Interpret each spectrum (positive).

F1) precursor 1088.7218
666.6398 ... 1.00 C42H84NO4+,
667.6466 ... 0.44,
668.6364 ... 0.13,
518.0995 ... 0.07,
300.2817 ... 0.07,
469.1588 ... 0.07,
669.6299 ... 0.07 C42H86O3P+,
370.8932 ... 0.06,
487.2082 ... 0.06,
297.8041 ... 0.06,
649.6260 ... 0.06,
955.4943 ... 0.06,
257.0176 ... 0.05,
339.8055 ... 0.05,
651.3461 ... 0.05,
857.1216 ... 0.05,
917.4769 ... 0.05,
821.9421 ... 0.05,
316.7608 ... 0.05,
979.0815 ... 0.05,
283.3070 ... 0.05,
252.2713 ... 0.04,
456.4090 ... 0.04,
645.0215 ... 0.04,
666.7161 ... 0.04,
257.8980 ... 0.04,
825.3174 ... 0.04,
839.2435 ... 0.04
What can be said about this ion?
Best ion formula, uncertain: C54H107NO18P+. Elutes at 12.3 min.
Candidates for C54H106NO18P [M+H]+, with the chance of each: MIPC t18:0/24:0, CCCCCCCCCCCCCCCCCCCCCCC(O)C(=O)NC(COP(=O)(O)OC1C(O)C(O)C(O)C(O)C1OC1OC(CO)C(O)C(O)C1O)C(O)C(O)CCCCCCCCCCCCCC, p=29%; MIPC t20:0/22:0, CCCCCCCCCCCCCCCCCCCCC(O)C(=O)NC(COP(=O)(O)OC1C(O)C(O)C(O)C(O)C1OC1OC(CO)C(O)C(O)C1O)C(O)C(O)CCCCCCCCCCCCCCCC, p=15%; not listed, p=56%

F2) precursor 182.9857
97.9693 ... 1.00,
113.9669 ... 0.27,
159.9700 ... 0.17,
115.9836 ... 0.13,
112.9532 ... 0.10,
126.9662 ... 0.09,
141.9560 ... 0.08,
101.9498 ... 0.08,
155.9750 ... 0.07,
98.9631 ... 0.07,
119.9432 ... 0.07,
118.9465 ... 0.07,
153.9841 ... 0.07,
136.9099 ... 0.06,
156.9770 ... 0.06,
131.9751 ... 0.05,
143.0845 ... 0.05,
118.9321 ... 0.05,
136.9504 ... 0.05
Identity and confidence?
Likely inorganic or metal-containing ion. Elutes at 12.9 min.

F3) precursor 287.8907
172.8625 ... 1.00 Cl2KO2S+,
208.8858 ... 0.53,
226.8958 ... 0.45,
200.8751 ... 0.30 CCl2KO5+,
156.8898 ... 0.22,
190.8738 ... 0.20,
170.8675 ... 0.14,
188.8672 ... 0.14,
186.8758 ... 0.11,
145.0526 ... 0.11,
174.1360 ... 0.10,
133.1042 ... 0.10,
201.0282 ... 0.10,
224.8983 ... 0.10,
228.8747 ... 0.09,
218.8507 ... 0.09,
173.8607 ... 0.09,
192.9108 ... 0.09,
143.8592 ... 0.09,
216.8876 ... 0.08 C2H4Cl2KO3S+,
217.8844 ... 0.08 CH3Cl2KNO3S+,
174.8994 ... 0.08,
204.9352 ... 0.08,
173.9025 ... 0.07,
191.8725 ... 0.07,
203.0873 ... 0.07,
264.8740 ... 0.07,
219.8722 ... 0.07
What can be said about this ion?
Best ion formula, uncertain: C4H5Cl2KNO5S+. A better scan would help confirm this. Elutes at 12.6 min.

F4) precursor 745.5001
195.0054 ... 1.00,
745.5013 ... 0.25 precursor,
743.4910 ... 0.24,
551.4974 ... 0.18,
552.4975 ... 0.17,
742.5026 ... 0.16,
741.4991 ... 0.13,
95.0866 ... 0.12 C7H11+,
125.1372 ... 0.11,
733.4791 ... 0.11,
195.0657 ... 0.10 C10H11O4+,
196.0144 ... 0.10,
400.3625 ... 0.10,
571.4503 ... 0.10,
124.9381 ... 0.09,
572.4750 ... 0.09,
327.2384 ... 0.09,
453.2707 ... 0.08,
402.2104 ... 0.08,
489.2486 ... 0.08,
299.2572 ... 0.08 C18H35O3+,
413.2385 ... 0.08,
445.3456 ... 0.08 C25H50O4P+,
743.6664 ... 0.08,
121.1002 ... 0.07 C9H13+,
519.2658 ... 0.07 C23H45NaO9P+,
527.3275 ... 0.07,
421.8669 ... 0.07
What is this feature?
Best ion formula, uncertain: C38H75NaO10P+. Elutes at 12.1 min.

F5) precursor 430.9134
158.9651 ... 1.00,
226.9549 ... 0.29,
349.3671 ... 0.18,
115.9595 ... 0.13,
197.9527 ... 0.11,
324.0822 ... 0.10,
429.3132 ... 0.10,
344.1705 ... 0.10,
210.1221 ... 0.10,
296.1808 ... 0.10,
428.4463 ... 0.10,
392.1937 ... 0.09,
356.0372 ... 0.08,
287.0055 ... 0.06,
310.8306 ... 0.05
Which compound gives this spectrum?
Likely inorganic or metal-containing ion. A better scan would help confirm this. Elutes at 12.3 min.

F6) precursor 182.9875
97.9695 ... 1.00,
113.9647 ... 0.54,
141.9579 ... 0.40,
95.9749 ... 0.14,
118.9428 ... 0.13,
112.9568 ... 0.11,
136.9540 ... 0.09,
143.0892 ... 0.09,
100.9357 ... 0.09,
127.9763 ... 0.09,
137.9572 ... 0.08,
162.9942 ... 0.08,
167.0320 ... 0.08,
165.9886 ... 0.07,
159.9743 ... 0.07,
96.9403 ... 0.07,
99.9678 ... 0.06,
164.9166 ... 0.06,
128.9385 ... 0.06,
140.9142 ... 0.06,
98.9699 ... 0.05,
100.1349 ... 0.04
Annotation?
Likely inorganic or metal-containing ion. Elutes at 12.9 min.

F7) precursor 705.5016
195.0034 ... 1.00,
579.3580 ... 0.99 C36H52O4P+,
453.2195 ... 0.93 C27H34O4P+,
705.5009 ... 0.72 precursor,
327.0835 ... 0.32,
454.2285 ... 0.31,
580.3691 ... 0.23,
196.0094 ... 0.16,
343.2256 ... 0.14,
168.0052 ... 0.13,
659.4543 ... 0.13 C43H64O3P+,
681.1194 ... 0.12,
325.2386 ... 0.12,
205.1602 ... 0.11 C14H21O+,
532.4410 ... 0.10,
123.1097 ... 0.10,
589.4821 ... 0.10,
328.0175 ... 0.10,
110.1009 ... 0.10,
195.0360 ... 0.10,
703.4351 ... 0.09,
549.4605 ... 0.09,
366.3716 ... 0.09,
509.4400 ... 0.09,
223.0663 ... 0.09,
509.4870 ... 0.08,
167.1056 ... 0.07,
510.4525 ... 0.07
Annotation?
Best ion formula, uncertain: C45H70O4P+. A better scan would help confirm this. Elutes at 12.0 min.
Candidates for C45H69O4P [M+H]+, with the chance of each: tris(4-nonylphenyl) phosphate, CCCCCCCCCc1ccc(OP(=O)(Oc2ccc(CCCCCCCCC)cc2)Oc2ccc(CCCCCCCCC)cc2)cc1, p=5%; tris(2-nonylphenyl) phosphate, CCCCCCCCCc1ccccc1OP(=O)(Oc1ccccc1CCCCCCCCC)Oc1ccccc1CCCCCCCCC, p=5%; not listed, p=90%

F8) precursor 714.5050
195.0029 ... 1.00 C3H9NaO6P+,
164.0133 ... 0.40,
551.5021 ... 0.25,
714.4946 ... 0.20,
573.4838 ... 0.18 C35H66NaO4+,
523.4687 ... 0.17,
552.4948 ... 0.14,
177.0013 ... 0.12,
196.0042 ... 0.11,
415.2207 ... 0.10 C19H37NaO6P+,
447.2433 ... 0.08,
553.5168 ... 0.08 C35H69O4+,
524.4855 ... 0.08 C36H62NO+,
109.1036 ... 0.08,
672.4627 ... 0.07 C34H68NNaO8P+,
544.4733 ... 0.07,
545.4482 ... 0.07,
167.9921 ... 0.06,
574.4858 ... 0.06,
182.0254 ... 0.06,
206.0274 ... 0.06,
434.2425 ... 0.06,
151.1547 ... 0.05,
327.2912 ... 0.05 C20H39O3+,
522.4429 ... 0.05,
125.1317 ... 0.05 C9H17+,
461.2260 ... 0.05 C20H39NaO8P+,
165.0162 ... 0.05
Annotation?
A weak lead: PE 32:0, C37H74NO8P, [M+Na]+. Elutes at 12.2 min.

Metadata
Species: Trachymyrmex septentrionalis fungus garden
MS platform: maXis
Method: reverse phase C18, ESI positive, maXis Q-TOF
Material: fungus garden
Extract: dichloromethane-methanol 2:1
Latitude and longitude as deposited: 35.88 N, 78.76 W
Data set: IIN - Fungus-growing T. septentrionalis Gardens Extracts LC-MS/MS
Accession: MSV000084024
